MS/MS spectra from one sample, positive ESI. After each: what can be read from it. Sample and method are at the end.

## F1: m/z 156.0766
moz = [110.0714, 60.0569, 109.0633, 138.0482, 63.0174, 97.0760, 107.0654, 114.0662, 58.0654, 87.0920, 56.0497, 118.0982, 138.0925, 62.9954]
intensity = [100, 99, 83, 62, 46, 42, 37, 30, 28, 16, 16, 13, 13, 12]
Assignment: [M+H]+ of C6H9N3O2, probably histidine, NC(Cc1c[nH]cn1)C(=O)O. Class: Carboxylic acids and derivatives. Estimated probability 0.81. The spectrum may be mixed. RT 815 s. Energy setting: 40.
Peak formulas, by exact mass: m/z 56.0497 C3H6N+ | m/z 58.0654 C3H8N+ (loss of C3H2N2O2) | m/z 97.0760 C5H9N2+ (loss of CHNO2) | m/z 109.0633 C5H7N3+• | m/z 110.0714 C5H8N3+ histidine immonium | m/z 114.0662 C4H8N3O+ (loss of C2H2O)
Chance of each structure for C6H9N3O2 [M+H]+: histidine, NC(Cc1c[nH]cn1)C(=O)O: 0.81 | none of these: 0.19

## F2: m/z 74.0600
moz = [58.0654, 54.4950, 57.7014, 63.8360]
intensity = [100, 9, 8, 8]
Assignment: Composition C3H8NO+; not identified further. A better scan would help confirm this. RT 840 s. Energy setting: 40.

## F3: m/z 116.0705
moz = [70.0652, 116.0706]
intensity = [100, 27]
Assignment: [M+H]+ of C5H9NO2; probably Proline, O=C(O)C1CCCN1 or a near isomer. Class: Carboxylic acids and derivatives. Estimated probability 0.84. RT 789 s. Energy setting: 40.
Peak formulas, by exact mass: m/z 70.0652 C4H8N+ (loss of CH2O2) | m/z 116.0706 precursor
Chance of each structure for C5H9NO2 [M+H]+: Proline, O=C(O)C1CCCN1: 0.49 | none of these: 0.51

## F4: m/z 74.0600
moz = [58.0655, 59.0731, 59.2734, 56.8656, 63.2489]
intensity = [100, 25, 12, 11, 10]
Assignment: Composition C3H8NO+; not identified further. RT 827 s. Energy setting: 40.

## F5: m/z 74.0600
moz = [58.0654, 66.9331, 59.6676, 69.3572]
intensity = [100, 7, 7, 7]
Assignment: Composition C3H8NO+; not identified further. A better scan would help confirm this. RT 876 s. Energy setting: 40.

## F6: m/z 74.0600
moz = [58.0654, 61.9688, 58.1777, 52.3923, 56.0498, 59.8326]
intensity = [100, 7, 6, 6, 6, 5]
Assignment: Composition C3H8NO+; not identified further. RT 889 s. Energy setting: 40.

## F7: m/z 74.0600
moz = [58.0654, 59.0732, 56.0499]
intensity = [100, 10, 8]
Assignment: Composition C3H8NO+; not identified further. RT 864 s. Energy setting: 40.

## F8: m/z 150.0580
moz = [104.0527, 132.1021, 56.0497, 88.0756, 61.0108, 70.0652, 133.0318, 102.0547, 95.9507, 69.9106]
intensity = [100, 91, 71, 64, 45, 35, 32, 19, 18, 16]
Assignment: Losses from the precursor: NH3 to 133.0318, CH2O2 to 104.0527, CH4S to 102.0547. Small ions: 102.0547 C4H8NO2+, 88.0756 C4H10NO+, 70.0652 C4H8N+, 56.0497 C3H6N+. RT 884 s. Energy setting: 40.

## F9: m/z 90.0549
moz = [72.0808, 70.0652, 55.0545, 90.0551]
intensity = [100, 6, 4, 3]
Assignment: Composition C3H8NO2+; not identified further. Some main peaks are unassigned, so the spectrum may be mixed. RT 898 s. Energy setting: 40.

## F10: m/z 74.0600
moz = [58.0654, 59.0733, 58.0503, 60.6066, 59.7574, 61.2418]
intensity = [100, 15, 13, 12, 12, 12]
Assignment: Composition C3H8NO+; not identified further. RT 815 s. Energy setting: 40.

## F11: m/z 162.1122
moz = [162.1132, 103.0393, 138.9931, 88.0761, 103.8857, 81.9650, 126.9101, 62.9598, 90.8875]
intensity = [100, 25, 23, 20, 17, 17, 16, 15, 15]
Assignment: Ion formula probably C7H16NO3+. RT 870 s. Energy setting: 40.

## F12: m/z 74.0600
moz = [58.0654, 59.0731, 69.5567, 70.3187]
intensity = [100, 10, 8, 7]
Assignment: Composition C3H8NO+; not identified further. RT 852 s. Energy setting: 40.

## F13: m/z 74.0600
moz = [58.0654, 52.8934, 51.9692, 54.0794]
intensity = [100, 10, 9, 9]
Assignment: Composition C3H8NO+; not identified further. RT 791 s. Energy setting: 40.

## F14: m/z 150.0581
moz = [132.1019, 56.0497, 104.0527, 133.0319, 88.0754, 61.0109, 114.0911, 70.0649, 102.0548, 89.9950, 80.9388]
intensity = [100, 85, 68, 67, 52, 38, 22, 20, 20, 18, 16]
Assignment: Composition C5H12NO2S+; not identified further. Estimated probability 1.00. RT 847 s. Energy setting: 40.
Peak formulas, by exact mass: m/z 56.0497 C3H6N+ (loss of C2H6O2S) | m/z 61.0109 C2H5S+ (loss of C3H7NO2) | m/z 70.0649 C4H8N+ (loss of CH4O2S) | m/z 88.0754 C4H10NO+ (loss of CH2OS) | m/z 102.0548 C4H8NO2+ (loss of CH4S) | m/z 104.0527 C4H10NS+ (loss of CH2O2) | m/z 133.0319 C5H9O2S+ (loss of NH3)

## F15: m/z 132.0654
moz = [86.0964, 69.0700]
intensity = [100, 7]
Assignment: Ion formula probably C5H10NO3+. Some main peaks are unassigned, so the spectrum may be mixed. The spectrum may be mixed. RT 837 s. Energy setting: 40.

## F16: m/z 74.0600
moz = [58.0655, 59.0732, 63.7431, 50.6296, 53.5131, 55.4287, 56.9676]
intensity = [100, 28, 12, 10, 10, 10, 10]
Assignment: Composition C3H8NO+; not identified further. RT 803 s. Energy setting: 40.

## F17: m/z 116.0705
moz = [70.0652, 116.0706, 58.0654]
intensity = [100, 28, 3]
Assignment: [M+H]+ of C5H9NO2; probably Proline, O=C(O)C1CCCN1 or a near isomer. Class: Carboxylic acids and derivatives. Estimated probability 0.84. RT 838 s. Energy setting: 40.
Peak formulas, by exact mass: m/z 70.0652 C4H8N+ (loss of CH2O2) | m/z 116.0706 precursor
Chance of each structure for C5H9NO2 [M+H]+: Proline, O=C(O)C1CCCN1: 0.49 | none of these: 0.51

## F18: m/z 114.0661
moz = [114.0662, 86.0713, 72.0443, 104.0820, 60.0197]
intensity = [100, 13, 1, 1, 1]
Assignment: [M+H]+ of C4H7N3O, probably Creatinine, CN1CC(=O)NC1=N. Estimated probability 0.71. RT 849 s. Energy setting: 40.
Peak formulas, by exact mass: m/z 72.0443 C3H6NO+ (loss of CH2N2) | m/z 86.0713 C3H8N3+ (loss of CO) | m/z 114.0662 precursor
Chance of each structure: Creatinine, CN1CC(=O)NC1=N as [M+H]+: 0.71 | Creatine, CN(CC(=O)O)C(=N)N as [M+H-H2O]+: 0.05 | none of these: 0.24

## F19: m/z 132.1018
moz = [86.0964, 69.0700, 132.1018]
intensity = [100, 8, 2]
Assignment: [M+H]+ of C6H13NO2; a weak lead is Isoleucine, CCC(C)C(N)C(=O)O or something close to it. Class: Carboxylic acids and derivatives. Estimated probability 0.53. RT 893 s. Energy setting: 40.
Peak formulas, by exact mass: m/z 69.0700 C5H9+ (loss of CH5NO2) | m/z 86.0964 C5H12N+ (loss of CH2O2) | m/z 132.1018 precursor
Chance of each structure for C6H13NO2 [M+H]+: Isoleucine, CCC(C)C(N)C(=O)O: 0.26 | Leucine, CC(C)CC(N)C(=O)O: 0.09 | Norleucine, CCCCC(N)C(=O)O: 0.03 | none of these: 0.62

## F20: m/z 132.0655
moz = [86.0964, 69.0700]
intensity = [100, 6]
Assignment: Composition C5H10NO3+; not identified further. A better scan would help confirm this. Some main peaks are unassigned, so the spectrum may be mixed. The spectrum may be mixed. RT 858 s. Energy setting: 40.

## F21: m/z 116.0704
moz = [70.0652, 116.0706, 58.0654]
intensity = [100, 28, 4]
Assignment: [M+H]+ of C5H9NO2; probably Proline, O=C(O)C1CCCN1 or a near isomer. Class: Carboxylic acids and derivatives. Estimated probability 0.84. RT 863 s. Energy setting: 40.
Peak formulas, by exact mass: m/z 70.0652 C4H8N+ (loss of CH2O2) | m/z 116.0706 precursor
Chance of each structure for C5H9NO2 [M+H]+: Proline, O=C(O)C1CCCN1: 0.49 | none of these: 0.51

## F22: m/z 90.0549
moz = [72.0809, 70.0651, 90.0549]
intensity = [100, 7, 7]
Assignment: Composition C3H8NO2+; not identified further. Some main peaks are unassigned, so the spectrum may be mixed. RT 800 s. Energy setting: 40.

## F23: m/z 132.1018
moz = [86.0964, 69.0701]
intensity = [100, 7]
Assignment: [M+H]+ of C6H13NO2; a weak lead is Isoleucine, CCC(C)C(N)C(=O)O or something close to it. Class: Carboxylic acids and derivatives. Estimated probability 0.53. RT 832 s. Energy setting: 40.
Peak formulas, by exact mass: m/z 69.0701 C5H9+ (loss of CH5NO2) | m/z 86.0964 C5H12N+ (loss of CH2O2)
Chance of each structure for C6H13NO2 [M+H]+: Isoleucine, CCC(C)C(N)C(=O)O: 0.26 | Leucine, CC(C)CC(N)C(=O)O: 0.09 | Norleucine, CCCCC(N)C(=O)O: 0.03 | none of these: 0.62

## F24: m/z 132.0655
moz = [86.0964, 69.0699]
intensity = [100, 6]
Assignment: Composition C5H10NO3+; not identified further. A better scan would help confirm this. Some main peaks are unassigned, so the spectrum may be mixed. The spectrum may be mixed. RT 812 s. Energy setting: 40.

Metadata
Source: Mus musculus
Acquired on: Thermo Q Exactive Orbitrap
Treatment: vehicle (saline, oral gavage)
Time: 2 hours after treatment
Material: tumor interstitial fluid (pancreatic ductal adenocarcinoma)
Sample: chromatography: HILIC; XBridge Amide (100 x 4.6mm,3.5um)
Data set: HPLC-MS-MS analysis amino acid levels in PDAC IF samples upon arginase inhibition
